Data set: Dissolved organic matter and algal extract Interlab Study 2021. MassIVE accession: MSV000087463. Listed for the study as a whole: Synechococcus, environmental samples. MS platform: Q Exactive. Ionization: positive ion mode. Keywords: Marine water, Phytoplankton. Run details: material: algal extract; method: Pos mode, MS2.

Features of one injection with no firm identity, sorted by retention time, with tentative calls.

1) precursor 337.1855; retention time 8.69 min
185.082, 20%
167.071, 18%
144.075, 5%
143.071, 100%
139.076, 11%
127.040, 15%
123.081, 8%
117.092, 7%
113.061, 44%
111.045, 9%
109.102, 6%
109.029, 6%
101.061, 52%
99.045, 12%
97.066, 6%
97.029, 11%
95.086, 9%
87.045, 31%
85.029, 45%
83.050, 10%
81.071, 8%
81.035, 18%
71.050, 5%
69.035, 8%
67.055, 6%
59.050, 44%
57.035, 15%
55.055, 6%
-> Likely formula C15H28O8 ([M+H]+, ion C15H29O8+).
Peaks:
  185.082: C9H13O4+
  167.071: C9H11O3+
  143.071: C7H11O3+
  139.076: C8H11O2+
  127.040: C6H7O3+
  117.092: C6H13O2+
  113.061: C6H9O2+
  111.045: C6H7O2+
  109.102: C8H13+
  109.029: C6H5O2+
  101.061: C5H9O2+
  99.045: C5H7O2+
  97.066: C6H9O+
  97.029: C5H5O2+
  95.086: C7H11+
  87.045: C4H7O2+
  85.029: C4H5O2+
  83.050: C5H7O+
  81.071: C6H9+
  81.035: C5H5O+
  71.050: C4H7O+
  69.035: C4H5O+
  67.055: C5H7+
  59.050: C3H7O+
  57.035: C3H5O+
  55.055: C4H7+

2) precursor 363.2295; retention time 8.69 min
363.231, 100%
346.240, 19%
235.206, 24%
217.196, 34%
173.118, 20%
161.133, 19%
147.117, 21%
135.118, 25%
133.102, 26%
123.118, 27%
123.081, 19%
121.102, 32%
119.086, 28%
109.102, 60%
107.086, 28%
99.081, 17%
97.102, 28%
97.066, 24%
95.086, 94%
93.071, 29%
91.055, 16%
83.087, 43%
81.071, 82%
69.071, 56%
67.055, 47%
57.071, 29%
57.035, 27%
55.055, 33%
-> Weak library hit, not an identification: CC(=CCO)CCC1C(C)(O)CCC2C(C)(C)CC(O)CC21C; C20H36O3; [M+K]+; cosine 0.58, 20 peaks. Candidate ion formulas, none certain: C18H36O5P+, score 0.39. By mass alone: 173.118 C9H17O3+, 161.133 C12H17+, 147.117 C11H15+, 119.086 C9H11+, 109.102 C8H13+, 107.086 C8H11+, 99.081 C6H11O+, 97.102 C7H13+, 97.066 C6H9O+, 95.086 C7H11+, 93.071 C7H9+, 91.055 C7H7+, 83.087 C6H11+, 81.071 C6H9+, 69.071 C5H9+.

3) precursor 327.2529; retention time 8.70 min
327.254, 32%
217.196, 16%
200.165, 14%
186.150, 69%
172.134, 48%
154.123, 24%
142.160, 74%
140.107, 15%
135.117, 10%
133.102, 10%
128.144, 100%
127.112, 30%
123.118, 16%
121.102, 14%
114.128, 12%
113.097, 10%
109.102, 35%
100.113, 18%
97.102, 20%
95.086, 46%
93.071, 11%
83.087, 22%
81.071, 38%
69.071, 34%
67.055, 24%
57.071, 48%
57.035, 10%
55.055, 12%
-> The ion is C19H35O4+.
Peaks:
  327.254: C19H35O4+ precursor
  217.196: C16H25+
  127.112: C8H15O+
  113.097: C7H13O+
  109.102: C8H13+
  97.102: C7H13+
  95.086: C7H11+
  93.071: C7H9+
  83.087: C6H11+
  81.071: C6H9+
  69.071: C5H9+
  67.055: C5H7+
  57.071: C4H9+
  57.035: C3H5O+
  55.055: C4H7+
